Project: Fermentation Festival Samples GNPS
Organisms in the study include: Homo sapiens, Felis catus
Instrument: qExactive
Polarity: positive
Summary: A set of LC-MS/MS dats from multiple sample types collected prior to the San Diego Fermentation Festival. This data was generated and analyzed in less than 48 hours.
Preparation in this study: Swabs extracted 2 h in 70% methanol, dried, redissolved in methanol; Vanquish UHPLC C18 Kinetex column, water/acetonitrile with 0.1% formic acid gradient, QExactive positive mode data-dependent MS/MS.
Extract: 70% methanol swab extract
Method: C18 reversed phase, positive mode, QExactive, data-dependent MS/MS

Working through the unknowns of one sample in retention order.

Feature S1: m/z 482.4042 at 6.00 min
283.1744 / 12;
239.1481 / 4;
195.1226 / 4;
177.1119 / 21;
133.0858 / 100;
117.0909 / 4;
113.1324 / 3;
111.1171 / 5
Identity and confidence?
Small ions: 133.0858 C6H13O3+, 111.1171 C8H15+. No confident formula. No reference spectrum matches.

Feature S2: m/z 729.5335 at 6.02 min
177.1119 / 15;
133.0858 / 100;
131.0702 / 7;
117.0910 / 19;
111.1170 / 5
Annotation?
Small ions: 133.0858 C6H13O3+, 131.0702 C6H11O3+, 117.0910 C6H13O2+. No confident formula. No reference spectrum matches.

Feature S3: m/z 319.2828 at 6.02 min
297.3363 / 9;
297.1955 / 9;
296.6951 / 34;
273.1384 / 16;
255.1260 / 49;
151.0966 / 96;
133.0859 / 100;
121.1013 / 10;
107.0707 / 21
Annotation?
Small ions: 151.0966 C6H15O4+, 133.0859 C6H13O3+, 107.0707 C4H11O3+. No confident formula. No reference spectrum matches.

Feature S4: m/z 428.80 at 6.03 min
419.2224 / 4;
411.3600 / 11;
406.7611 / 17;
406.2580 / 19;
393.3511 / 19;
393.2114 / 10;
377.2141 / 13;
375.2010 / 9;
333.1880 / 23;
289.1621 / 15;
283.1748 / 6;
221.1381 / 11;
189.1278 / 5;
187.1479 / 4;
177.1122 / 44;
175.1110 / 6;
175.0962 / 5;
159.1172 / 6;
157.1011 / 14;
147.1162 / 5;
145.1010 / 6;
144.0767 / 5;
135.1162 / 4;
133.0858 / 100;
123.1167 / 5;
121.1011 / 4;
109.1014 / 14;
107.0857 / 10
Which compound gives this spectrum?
Small ions: 159.1172 C12H15+, 157.1011 C12H13+, 145.1010 C11H13+, 133.0858 C6H13O3+, 123.1167 C9H15+, 109.1014 C8H13+, 107.0857 C8H11+. No confident formula. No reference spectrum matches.

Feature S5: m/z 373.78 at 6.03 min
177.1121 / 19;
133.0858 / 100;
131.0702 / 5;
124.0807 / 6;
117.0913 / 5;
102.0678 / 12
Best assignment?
Small ions: 133.0858 C6H13O3+, 131.0702 C6H11O3+. No confident formula. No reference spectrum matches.

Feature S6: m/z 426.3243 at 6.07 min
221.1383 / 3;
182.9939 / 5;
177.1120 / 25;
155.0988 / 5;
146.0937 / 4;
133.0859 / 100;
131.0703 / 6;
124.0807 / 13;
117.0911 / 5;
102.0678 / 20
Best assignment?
Small ions: 133.0859 C6H13O3+, 131.0703 C6H11O3+. No confident formula. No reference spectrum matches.

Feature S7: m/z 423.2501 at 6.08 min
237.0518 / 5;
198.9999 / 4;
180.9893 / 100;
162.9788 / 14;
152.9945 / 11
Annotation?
No confident formula. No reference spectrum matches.

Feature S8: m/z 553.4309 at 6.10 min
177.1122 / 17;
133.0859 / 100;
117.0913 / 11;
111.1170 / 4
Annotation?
Small ions: 133.0859 C6H13O3+, 117.0913 C6H13O2+. No confident formula. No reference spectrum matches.
